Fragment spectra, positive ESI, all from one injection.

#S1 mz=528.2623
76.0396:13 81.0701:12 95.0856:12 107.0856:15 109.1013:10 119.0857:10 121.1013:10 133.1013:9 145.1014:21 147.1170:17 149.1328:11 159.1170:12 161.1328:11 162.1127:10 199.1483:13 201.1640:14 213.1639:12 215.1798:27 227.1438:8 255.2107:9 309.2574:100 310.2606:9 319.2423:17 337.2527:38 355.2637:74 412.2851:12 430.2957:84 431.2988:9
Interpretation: C26H42NO8S+; most likely C26H41NO8S as [M+H]+. No structure assigned. (p = 0.83). RT 3.6 min.
Assigned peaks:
430.2957: C26H40NO4+
355.2637: C24H35O2+
337.2527: C24H33O+
319.2423: C24H31+
309.2574: C23H33+
255.2107: C19H27+
227.1438: C16H19O+
215.1798: C16H23+
213.1639: C16H21+
201.1640: C15H21+
199.1483: C15H19+
162.1127: C7H16NO3+
161.1328: C12H17+
159.1170: C12H15+
149.1328: C11H17+
147.1170: C11H15+
145.1014: C11H13+
133.1013: C10H13+
121.1013: C9H13+
119.0857: C9H11+
109.1013: C8H13+
107.0856: C8H11+
95.0856: C7H11+
81.0701: C6H9+
76.0396: C2H6NO2+
Ranked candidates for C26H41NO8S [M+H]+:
CC(CCC(=O)NCC(=O)O)C1CCC2C3CCC4CC(OS(=O)(=O)O)CCC4(C)C3CC(=O)C12C (in silico), p=0.12
other, p=0.88

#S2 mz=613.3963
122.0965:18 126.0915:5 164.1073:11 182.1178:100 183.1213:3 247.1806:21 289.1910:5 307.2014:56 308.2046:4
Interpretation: Possibly a dimer of the ion at 307.2014. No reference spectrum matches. Formula candidates: C34H53N4O6+, score 0.10. Low-mass fragments fit 164.1073 C10H14NO+, 122.0965 C8H12N+. RT 3.5 min.

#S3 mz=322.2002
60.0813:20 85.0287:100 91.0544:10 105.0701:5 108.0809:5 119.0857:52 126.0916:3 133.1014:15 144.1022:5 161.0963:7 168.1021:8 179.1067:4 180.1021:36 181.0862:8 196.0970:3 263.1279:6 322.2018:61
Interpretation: C18H28NO4+; most likely C18H27NO4 as [M+H]+. No structure assigned. (p = 0.79). RT 3.5 min.
Assigned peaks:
322.2018: C18H28NO4+ (precursor)
263.1279: C15H19O4+
181.0862: C10H13O3+
180.1021: C10H14NO2+
179.1067: C11H15O2+
168.1021: C9H14NO2+
161.0963: C11H13O+
144.1022: C7H14NO2+
133.1014: C10H13+
119.0857: C9H11+
108.0809: C7H10N+
105.0701: C8H9+
91.0544: C7H7+
85.0287: C4H5O2+
60.0813: C3H10N+

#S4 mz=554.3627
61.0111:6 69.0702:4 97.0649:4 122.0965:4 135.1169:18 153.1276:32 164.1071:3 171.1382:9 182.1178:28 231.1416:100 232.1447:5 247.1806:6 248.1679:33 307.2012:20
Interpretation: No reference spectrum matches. No confident formula. Low-mass fragments fit 171.1382 C10H19O2+, 153.1276 C10H17O+, 135.1169 C10H15+. RT 3.5 min.

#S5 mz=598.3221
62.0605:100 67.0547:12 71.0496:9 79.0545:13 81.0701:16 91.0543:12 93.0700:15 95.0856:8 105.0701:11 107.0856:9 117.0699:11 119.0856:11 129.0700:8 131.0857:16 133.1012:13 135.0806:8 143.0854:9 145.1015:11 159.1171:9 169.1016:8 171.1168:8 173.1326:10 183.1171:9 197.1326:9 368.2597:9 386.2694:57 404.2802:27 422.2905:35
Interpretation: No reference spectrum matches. Formula candidates: C30H48NO11+, score 0.72. If C30H48NO11+: main product ions: 422.2905 C24H40NO5+, 404.2802 C24H38NO4+, 386.2694 C24H36NO3+, 368.2597 C24H34NO2+, 197.1326 C15H17+, 183.1171 C14H15+, 173.1326 C13H17+, 171.1168 C13H15+, 169.1016 C13H13+, 159.1171 C12H15+, 145.1015 C11H13+, 143.0854 C11H11+, 135.0806 C9H11O+, 133.1012 C10H13+, 131.0857 C10H11+, 129.0700 C10H9+, 119.0856 C9H11+, 117.0699 C9H9+, 107.0856 C8H11+, 105.0701 C8H9+, 95.0856 C7H11+, 93.0700 C7H9+, 91.0543 C7H7+, 81.0701 C6H9+, 79.0545 C6H7+, 71.0496 C4H7O+, 67.0547 C5H7+. Losses from the precursor: C6H8O6 to 422.2905. RT 3.3 min.

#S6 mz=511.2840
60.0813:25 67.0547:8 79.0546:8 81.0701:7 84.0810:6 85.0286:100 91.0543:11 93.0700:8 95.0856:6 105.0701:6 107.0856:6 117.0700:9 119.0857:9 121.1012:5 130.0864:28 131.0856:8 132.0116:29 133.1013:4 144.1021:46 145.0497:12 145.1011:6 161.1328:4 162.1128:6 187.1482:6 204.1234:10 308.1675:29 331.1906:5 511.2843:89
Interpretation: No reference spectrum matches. Formula candidates: C26H43N2O6S+, score 0.67. If C26H43N2O6S+: peaks explained: 331.1906 C20H27O4+, 308.1675 C17H26NO2S+, 204.1234 C9H18NO4+, 187.1482 C14H19+, 162.1128 C7H16NO3+, 161.1328 C12H17+, 145.1011 C11H13+, 145.0497 C6H9O4+, 144.1021 C7H14NO2+, 133.1013 C10H13+, 132.0116 C4H6NO2S+, 131.0856 C10H11+, 130.0864 C6H12NO2+, 121.1012 C9H13+, 119.0857 C9H11+, 117.0700 C9H9+, 107.0856 C8H11+, 105.0701 C8H9+, 95.0856 C7H11+, 93.0700 C7H9+, 91.0543 C7H7+, 85.0286 C4H5O2+, 84.0810 C5H10N+, 81.0701 C6H9+, 79.0546 C6H7+, 67.0547 C5H7+, 60.0813 C3H10N+. RT 3.6 min.

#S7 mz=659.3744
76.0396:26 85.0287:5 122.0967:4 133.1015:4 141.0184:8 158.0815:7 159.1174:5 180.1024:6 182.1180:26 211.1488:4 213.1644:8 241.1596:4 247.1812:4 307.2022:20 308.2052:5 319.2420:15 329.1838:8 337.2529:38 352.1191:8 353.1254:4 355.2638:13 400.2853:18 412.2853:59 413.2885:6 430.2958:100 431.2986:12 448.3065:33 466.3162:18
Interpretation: [M+NH4]+ of C32H51NO12; a weak lead is CC(CCC(=O)NCC(=O)O)C1CCC2C3C(O)CC4CC(OC5OC(C(=O)O)C(O)C(O)C5O)CCC4(C)C3CC(O)C12C or something close to it. Likely class: Steroids and steroid derivatives. (p = 0.51). RT 3.5 min.
Assigned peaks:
466.3162: C26H44NO6+
448.3065: C26H42NO5+
430.2958: C26H40NO4+
400.2853: C25H38NO3+
355.2638: C24H35O2+
352.1191: C20H18NO5+
337.2529: C24H33O+
319.2420: C24H31+
307.2022: C17H27N2O3+
213.1644: C16H21+
182.1180: C10H16NO2+
180.1024: C10H14NO2+
159.1174: C12H15+
158.0815: C7H12NO3+
141.0184: C6H5O4+
85.0287: C4H5O2+
76.0396: C2H6NO2+
Ranked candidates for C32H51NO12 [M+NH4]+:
CC(CCC(=O)NCC(=O)O)C1CCC2C3CCC4CC(OC5OC(C(=O)O)C(O)C(O)C5O)CC(O)C4(C)C3CC(O)C12C, p=0.05
CC(CCC(=O)NCC(=O)O)C1CCC2C3C(O)CC4CC(OC5OC(C(=O)O)C(O)C(O)C5O)CCC4(C)C3CC(O)C12C, p=0.04
CC(CCC(=O)NCC(=O)O)C1CCC2C3C(OC4OC(C(=O)O)C(O)C(O)C4O)C(O)C4CC(O)CCC4(C)C3CCC12C (in silico), p=0.03
other, p=0.88

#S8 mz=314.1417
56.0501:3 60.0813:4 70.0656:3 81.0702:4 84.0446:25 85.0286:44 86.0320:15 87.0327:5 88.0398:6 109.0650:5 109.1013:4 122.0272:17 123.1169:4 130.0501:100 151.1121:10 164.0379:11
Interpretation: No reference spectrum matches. Formula candidates: C15H24NO4S+, score 0.37. Low-mass fragments fit 151.1121 C10H15O+, 130.0501 C5H8NO3+, 109.0650 C7H9O+, 88.0398 C3H6NO2+, 85.0286 C4H5O2+, 84.0446 C4H6NO+. RT 3.3 min.

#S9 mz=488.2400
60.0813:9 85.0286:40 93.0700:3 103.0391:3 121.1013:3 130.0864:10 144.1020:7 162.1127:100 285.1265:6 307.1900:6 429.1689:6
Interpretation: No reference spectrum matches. Formula candidates: C23H39NO8P+, score 0.55. If right, neutral C23H38NO8P, [M+H]+. If C23H39NO8P+: assigned ions: 429.1689 C20H30O8P+, 307.1900 C18H27O4+, 285.1265 C14H22O4P+, 162.1127 C7H16NO3+, 144.1020 C7H14NO2+, 130.0864 C6H12NO2+, 85.0286 C4H5O2+, 60.0813 C3H10N+. RT 3.5 min.

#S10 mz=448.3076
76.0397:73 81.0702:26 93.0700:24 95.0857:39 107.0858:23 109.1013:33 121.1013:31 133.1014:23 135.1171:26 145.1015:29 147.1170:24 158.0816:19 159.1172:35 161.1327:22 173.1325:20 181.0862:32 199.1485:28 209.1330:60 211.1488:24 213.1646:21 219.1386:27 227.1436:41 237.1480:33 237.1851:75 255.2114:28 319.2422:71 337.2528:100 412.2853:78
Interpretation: Best ion formula, uncertain: C26H42NO5+. Likely class: Steroids and steroid derivatives. This scan alone may not settle the call. (p = 0.87). RT 3.5 min.
Assigned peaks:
412.2853: C26H38NO3+
337.2528: C24H33O+
319.2422: C24H31+
255.2114: C19H27+
237.1851: C15H25O2+
237.1480: C14H21O3+
227.1436: C16H19O+
219.1386: C14H19O2+
213.1646: C16H21+
211.1488: C16H19+
209.1330: C16H17+
199.1485: C15H19+
181.0862: C10H13O3+
173.1325: C13H17+
161.1327: C12H17+
159.1172: C12H15+
158.0816: C7H12NO3+
147.1170: C11H15+
145.1015: C11H13+
135.1171: C10H15+
133.1014: C10H13+
121.1013: C9H13+
109.1013: C8H13+
107.0858: C8H11+
95.0857: C7H11+
93.0700: C7H9+
81.0702: C6H9+
76.0397: C2H6NO2+

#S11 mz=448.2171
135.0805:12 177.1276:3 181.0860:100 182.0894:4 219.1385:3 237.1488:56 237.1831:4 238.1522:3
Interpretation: Best ion formula, uncertain: C20H34NO10+. (p = 0.57). RT 3.4 min.
Assigned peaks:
237.1488: C14H21O3+
181.0860: C10H13O3+
135.0805: C9H11O+

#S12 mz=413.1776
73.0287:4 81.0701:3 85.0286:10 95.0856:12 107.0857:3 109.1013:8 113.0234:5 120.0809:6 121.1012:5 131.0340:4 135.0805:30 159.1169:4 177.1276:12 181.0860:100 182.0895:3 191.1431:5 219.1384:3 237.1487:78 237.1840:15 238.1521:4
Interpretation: Best ion formula, uncertain: C18H30NaO9+. Another ion of the same compound would help confirm this. (p = 0.72). RT 3.4 min.
Assigned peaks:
237.1487: C14H21O3+
191.1431: C13H19O+
181.0860: C10H13O3+
177.1276: C12H17O+
135.0805: C9H11O+
121.1012: C9H13+
113.0234: C5H5O3+
109.1013: C8H13+
95.0856: C7H11+
85.0286: C4H5O2+

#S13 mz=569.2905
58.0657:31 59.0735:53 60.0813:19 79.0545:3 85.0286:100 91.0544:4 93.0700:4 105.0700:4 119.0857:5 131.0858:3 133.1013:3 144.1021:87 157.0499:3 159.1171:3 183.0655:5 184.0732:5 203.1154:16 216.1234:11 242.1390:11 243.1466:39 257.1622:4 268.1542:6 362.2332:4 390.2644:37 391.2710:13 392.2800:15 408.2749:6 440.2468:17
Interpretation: Best ion formula, uncertain: C28H45N2O8S+. Another ion of the same compound would help confirm this. (p = 0.62). RT 3.5 min.
Assigned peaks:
440.2468: C23H38NO5S+
408.2749: C23H38NO5+
392.2800: C23H38NO4+
391.2710: C20H39O7+
390.2644: C23H36NO4+
362.2332: C21H32NO4+
268.1542: C14H22NO4+
242.1390: C12H20NO4+
216.1234: C10H18NO4+
183.0655: C9H11O4+
144.1021: C7H14NO2+
119.0857: C9H11+
93.0700: C7H9+
85.0286: C4H5O2+
60.0813: C3H10N+
58.0657: C3H8N+

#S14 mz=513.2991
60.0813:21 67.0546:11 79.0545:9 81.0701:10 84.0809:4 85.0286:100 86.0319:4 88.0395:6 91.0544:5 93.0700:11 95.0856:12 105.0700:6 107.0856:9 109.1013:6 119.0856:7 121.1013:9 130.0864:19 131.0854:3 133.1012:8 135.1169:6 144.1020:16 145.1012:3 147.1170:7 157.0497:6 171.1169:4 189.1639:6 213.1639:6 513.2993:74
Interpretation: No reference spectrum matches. Formula candidates: C26H45N2O6S+, score 0.49. Low-mass fragments fit 147.1170 C11H15+, 144.1020 C7H14NO2+, 135.1169 C10H15+, 133.1012 C10H13+, 130.0864 C6H12NO2+, 121.1013 C9H13+, 119.0856 C9H11+, 109.1013 C8H13+, 107.0856 C8H11+, 105.0700 C8H9+, 95.0856 C7H11+, 93.0700 C7H9+, 88.0395 C3H6NO2+, 85.0286 C4H5O2+, 81.0701 C6H9+, 79.0545 C6H7+, 67.0546 C5H7+, 60.0813 C3H10N+. RT 3.4 min.

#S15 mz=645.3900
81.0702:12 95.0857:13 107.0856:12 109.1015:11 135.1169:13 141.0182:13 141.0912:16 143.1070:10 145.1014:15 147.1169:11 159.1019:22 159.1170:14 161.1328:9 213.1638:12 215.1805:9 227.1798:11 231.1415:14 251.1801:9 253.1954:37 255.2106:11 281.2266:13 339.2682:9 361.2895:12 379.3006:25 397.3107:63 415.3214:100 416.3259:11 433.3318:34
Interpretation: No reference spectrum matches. Formula candidates: C39H53N2O6+, score 0.18. Low-mass fragments fit 161.1328 C12H17+, 159.1170 C12H15+, 159.1019 C8H15O3+, 147.1169 C11H15+, 145.1014 C11H13+, 143.1070 C8H15O2+, 141.0912 C8H13O2+, 135.1169 C10H15+, 109.1015 C8H13+, 107.0856 C8H11+, 95.0857 C7H11+, 81.0702 C6H9+. RT 3.6 min.

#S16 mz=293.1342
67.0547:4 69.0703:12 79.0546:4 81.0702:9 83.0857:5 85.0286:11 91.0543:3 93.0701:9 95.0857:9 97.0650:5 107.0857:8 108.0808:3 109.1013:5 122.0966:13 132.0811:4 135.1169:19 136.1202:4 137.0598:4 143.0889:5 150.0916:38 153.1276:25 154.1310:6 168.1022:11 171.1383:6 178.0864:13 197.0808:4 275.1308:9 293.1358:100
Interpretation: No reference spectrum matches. Formula candidates: C11H21N2O7+, score 0.68. If right, neutral C11H20N2O7, [M+H]+. If C11H21N2O7+: fragments: 197.0808 C10H13O4+, 178.0864 C10H12NO2+, 171.1383 C10H19O2+, 168.1022 C9H14NO2+, 153.1276 C10H17O+, 150.0916 C9H12NO+, 137.0598 C8H9O2+, 135.1169 C10H15+, 132.0811 C9H10N+, 122.0966 C8H12N+, 109.1013 C8H13+, 108.0808 C7H10N+, 107.0857 C8H11+, 97.0650 C6H9O+, 95.0857 C7H11+, 93.0701 C7H9+, 91.0543 C7H7+, 85.0286 C4H5O2+, 83.0857 C6H11+, 81.0702 C6H9+, 79.0546 C6H7+, 69.0703 C5H9+, 67.0547 C5H7+. RT 3.4 min.

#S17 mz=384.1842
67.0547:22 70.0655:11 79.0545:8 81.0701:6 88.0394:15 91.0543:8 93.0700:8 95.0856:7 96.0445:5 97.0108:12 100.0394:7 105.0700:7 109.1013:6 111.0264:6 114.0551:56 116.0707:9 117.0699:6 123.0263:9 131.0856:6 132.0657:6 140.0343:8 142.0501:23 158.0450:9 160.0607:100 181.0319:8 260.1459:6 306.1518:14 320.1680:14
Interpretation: Best ion formula, uncertain: C19H30NO5S+. Another ion of the same compound would help confirm this. (p = 0.70). RT 3.6 min.
Assigned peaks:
320.1680: C18H26NO2S+
306.1518: C17H24NO2S+
260.1459: C16H22NS+
181.0319: C9H9O2S+
160.0607: C6H10NO4+
158.0450: C6H8NO4+
142.0501: C6H8NO3+
140.0343: C6H6NO3+
132.0657: C5H10NO3+
131.0856: C10H11+
123.0263: C7H7S+
117.0699: C9H9+
116.0707: C5H10NO2+
114.0551: C5H8NO2+
111.0264: C6H7S+
109.1013: C8H13+
105.0700: C8H9+
100.0394: C4H6NO2+
97.0108: C5H5S+
96.0445: C5H6NO+
95.0856: C7H11+
93.0700: C7H9+
91.0543: C7H7+
88.0394: C3H6NO2+
81.0701: C6H9+
79.0545: C6H7+
70.0655: C4H8N+
67.0547: C5H7+

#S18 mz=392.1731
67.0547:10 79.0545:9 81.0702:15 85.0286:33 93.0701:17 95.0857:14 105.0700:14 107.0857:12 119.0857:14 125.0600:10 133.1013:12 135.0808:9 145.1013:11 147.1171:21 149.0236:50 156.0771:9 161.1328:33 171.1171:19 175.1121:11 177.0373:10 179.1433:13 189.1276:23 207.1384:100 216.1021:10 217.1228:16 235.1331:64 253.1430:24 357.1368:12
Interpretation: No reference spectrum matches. Formula candidates: C17H30NO7S+, score 0.69. If C17H30NO7S+: main product ions: 357.1368 C17H25O6S+, 253.1430 C14H21O4+, 235.1331 C14H19O3+, 217.1228 C14H17O2+, 207.1384 C13H19O2+, 189.1276 C13H17O+, 179.1433 C12H19O+, 177.0373 C10H9OS+, 175.1121 C12H15O+, 171.1171 C13H15+, 161.1328 C12H17+, 149.0236 C8H5O3+, 147.1171 C11H15+, 145.1013 C11H13+, 135.0808 C9H11O+, 133.1013 C10H13+, 125.0600 C7H9O2+, 119.0857 C9H11+, 107.0857 C8H11+, 105.0700 C8H9+, 95.0857 C7H11+, 93.0701 C7H9+, 85.0286 C4H5O2+, 81.0702 C6H9+, 79.0545 C6H7+, 67.0547 C5H7+. Losses from the precursor: H2O + NH3 to 357.1368. RT 3.4 min.

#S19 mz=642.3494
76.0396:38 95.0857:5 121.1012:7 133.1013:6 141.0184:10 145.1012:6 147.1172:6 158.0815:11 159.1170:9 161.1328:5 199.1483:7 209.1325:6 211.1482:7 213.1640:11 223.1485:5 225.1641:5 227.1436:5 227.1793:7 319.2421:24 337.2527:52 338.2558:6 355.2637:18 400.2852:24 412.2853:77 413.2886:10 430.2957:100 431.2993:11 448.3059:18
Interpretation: [M+H]+ of C32H51NO12; a weak lead is CC(CCC(=O)NCC(=O)O)C1CCC2C3C(O)CC4CC(OC5OC(C(=O)O)C(O)C(O)C5O)CCC4(C)C3CC(O)C12C or something close to it. (p = 0.52). RT 3.5 min.
Assigned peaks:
448.3059: C26H42NO5+
430.2957: C26H40NO4+
412.2853: C26H38NO3+
400.2852: C25H38NO3+
355.2637: C24H35O2+
337.2527: C24H33O+
319.2421: C24H31+
227.1793: C17H23+
227.1436: C16H19O+
225.1641: C17H21+
223.1485: C17H19+
213.1640: C16H21+
211.1482: C16H19+
209.1325: C16H17+
199.1483: C15H19+
161.1328: C12H17+
159.1170: C12H15+
158.0815: C7H12NO3+
147.1172: C11H15+
145.1012: C11H13+
141.0184: C6H5O4+
133.1013: C10H13+
121.1012: C9H13+
95.0857: C7H11+
76.0396: C2H6NO2+
Ranked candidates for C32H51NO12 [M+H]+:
CC(CCC(=O)NCC(=O)O)C1CCC2C3C(O)CC4CC(OC5OC(C(=O)O)C(O)C(O)C5O)CCC4(C)C3CC(O)C12C, p=0.09
CC(CCC(=O)NCC(=O)O)C1CCC2C3CCC4CC(OC5OC(C(=O)O)C(O)C(O)C5O)CC(O)C4(C)C3CC(O)C12C, p=0.04
CC(CCC(=O)NCC(=O)O)C1CCC2C3C(O)CC4CC(O)CCC4(C)C3CC(OC3OC(C(=O)O)C(O)C(O)C3O)C12C (in silico), p=0.03
other, p=0.84

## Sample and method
Organism or sample type: Homo sapiens
Mass spectrometer: Q Exactive
Study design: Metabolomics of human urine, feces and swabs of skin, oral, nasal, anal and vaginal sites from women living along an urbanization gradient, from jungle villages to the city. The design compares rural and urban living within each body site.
Sample metadata: extract: methanol; method: C18 positive ESI, Q Exactive; material: urine; clinical group: healthy
Study: Amerindians UrbanizationGradient
